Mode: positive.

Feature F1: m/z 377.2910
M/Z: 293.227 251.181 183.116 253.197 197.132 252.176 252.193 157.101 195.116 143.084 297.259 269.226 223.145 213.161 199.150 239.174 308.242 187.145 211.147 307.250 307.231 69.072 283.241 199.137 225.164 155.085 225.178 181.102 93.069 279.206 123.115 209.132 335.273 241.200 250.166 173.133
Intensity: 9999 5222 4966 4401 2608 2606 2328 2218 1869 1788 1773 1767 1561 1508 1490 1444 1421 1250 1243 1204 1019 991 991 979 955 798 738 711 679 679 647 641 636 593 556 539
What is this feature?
Low-mass fragments fit 173.133 C13H17+, 157.101 C12H13+, 155.085 C12H11+, 93.069 C7H9+. No formula scored well. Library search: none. Observed at 8.3 min.

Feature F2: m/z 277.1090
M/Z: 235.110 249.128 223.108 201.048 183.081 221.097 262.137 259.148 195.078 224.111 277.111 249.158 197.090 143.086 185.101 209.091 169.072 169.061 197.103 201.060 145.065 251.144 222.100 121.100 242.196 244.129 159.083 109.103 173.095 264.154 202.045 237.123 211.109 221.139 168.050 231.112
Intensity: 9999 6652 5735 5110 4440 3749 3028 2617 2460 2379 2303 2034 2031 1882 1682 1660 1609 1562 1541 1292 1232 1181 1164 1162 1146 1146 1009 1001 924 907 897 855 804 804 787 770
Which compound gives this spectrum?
Low-mass fragments fit 143.086 C11H11+. No formula scored well. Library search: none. Observed at 8.3 min.

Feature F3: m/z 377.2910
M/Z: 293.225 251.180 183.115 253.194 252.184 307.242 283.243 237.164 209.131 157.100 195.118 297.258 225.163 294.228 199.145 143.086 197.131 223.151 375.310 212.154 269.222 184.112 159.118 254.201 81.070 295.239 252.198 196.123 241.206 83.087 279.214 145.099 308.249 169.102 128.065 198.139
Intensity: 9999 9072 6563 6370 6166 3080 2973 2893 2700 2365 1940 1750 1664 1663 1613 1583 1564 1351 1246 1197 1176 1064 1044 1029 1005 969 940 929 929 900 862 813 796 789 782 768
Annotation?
Low-mass fragments fit 169.102 C13H13+, 159.118 C12H15+, 143.086 C11H11+, 81.070 C6H9+. No formula scored well. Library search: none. Observed at 8.4 min.

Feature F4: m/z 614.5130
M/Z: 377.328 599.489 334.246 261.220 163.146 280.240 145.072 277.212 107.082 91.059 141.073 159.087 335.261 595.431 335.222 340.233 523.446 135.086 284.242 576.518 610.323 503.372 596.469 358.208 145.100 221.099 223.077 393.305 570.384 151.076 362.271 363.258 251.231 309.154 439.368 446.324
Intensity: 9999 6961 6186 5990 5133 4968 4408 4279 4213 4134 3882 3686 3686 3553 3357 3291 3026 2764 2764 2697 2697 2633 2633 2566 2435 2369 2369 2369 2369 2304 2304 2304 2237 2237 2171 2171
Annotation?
Low-mass fragments fit 107.082 C3H11N2O2+. No formula scored well. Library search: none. Observed at 8.4 min.

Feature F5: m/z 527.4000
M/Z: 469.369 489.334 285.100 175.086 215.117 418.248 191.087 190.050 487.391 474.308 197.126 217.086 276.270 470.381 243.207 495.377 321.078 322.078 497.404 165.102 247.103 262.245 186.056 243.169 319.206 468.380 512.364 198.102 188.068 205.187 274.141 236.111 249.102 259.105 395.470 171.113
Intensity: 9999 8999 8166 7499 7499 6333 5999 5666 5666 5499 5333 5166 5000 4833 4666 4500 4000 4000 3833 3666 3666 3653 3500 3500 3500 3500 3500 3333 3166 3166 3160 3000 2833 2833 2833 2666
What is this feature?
Low-mass fragments fit 171.113 C8H15N2O2+, 165.102 C9H13N2O+. No formula scored well. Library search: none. Observed at 8.2 min.

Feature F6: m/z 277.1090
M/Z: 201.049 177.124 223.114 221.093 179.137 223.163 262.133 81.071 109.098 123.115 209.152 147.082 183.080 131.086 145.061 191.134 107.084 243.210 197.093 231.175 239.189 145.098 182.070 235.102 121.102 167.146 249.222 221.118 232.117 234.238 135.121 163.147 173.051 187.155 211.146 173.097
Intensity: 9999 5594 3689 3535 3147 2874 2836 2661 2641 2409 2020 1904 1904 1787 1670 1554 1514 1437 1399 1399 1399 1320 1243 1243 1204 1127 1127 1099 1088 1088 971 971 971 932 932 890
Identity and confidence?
Low-mass fragments fit 131.086 C10H11+, 121.102 C9H13+, 81.071 C6H9+. No formula scored well. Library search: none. Observed at 8.4 min.

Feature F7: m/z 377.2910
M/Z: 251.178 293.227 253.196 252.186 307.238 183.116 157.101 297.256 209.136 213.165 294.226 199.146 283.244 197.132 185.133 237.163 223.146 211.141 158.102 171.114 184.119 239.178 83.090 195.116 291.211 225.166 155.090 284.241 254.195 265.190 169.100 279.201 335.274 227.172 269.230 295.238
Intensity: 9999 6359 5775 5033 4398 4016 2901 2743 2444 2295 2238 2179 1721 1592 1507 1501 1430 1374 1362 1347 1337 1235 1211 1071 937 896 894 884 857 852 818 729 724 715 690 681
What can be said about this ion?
Low-mass fragments fit 157.101 C12H13+. No formula scored well. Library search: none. Observed at 8.4 min.

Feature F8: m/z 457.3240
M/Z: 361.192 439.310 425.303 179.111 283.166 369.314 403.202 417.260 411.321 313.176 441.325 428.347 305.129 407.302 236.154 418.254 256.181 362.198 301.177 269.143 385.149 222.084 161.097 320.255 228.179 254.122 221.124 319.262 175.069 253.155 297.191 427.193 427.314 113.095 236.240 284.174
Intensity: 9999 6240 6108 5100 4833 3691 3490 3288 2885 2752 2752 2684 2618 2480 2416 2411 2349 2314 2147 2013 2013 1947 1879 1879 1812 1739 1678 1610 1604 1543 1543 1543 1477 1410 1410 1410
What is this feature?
Losses from the precursor: CH2O to 427.314. No formula scored well. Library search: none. Observed at 8.4 min.

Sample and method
Source: Lecanicillium psalliotae
Instrument: Xevo TQ MS
Study design: Pure cultures of the hyperparasitic fungus Lecanicillium psalliotae were grown on different solid substrates (oats, brown rice, white rice, coffee) to compare their metabolite profiles. Runs include blanks and a pooled QC.
This injection: strain: H35; medium: coffee
Data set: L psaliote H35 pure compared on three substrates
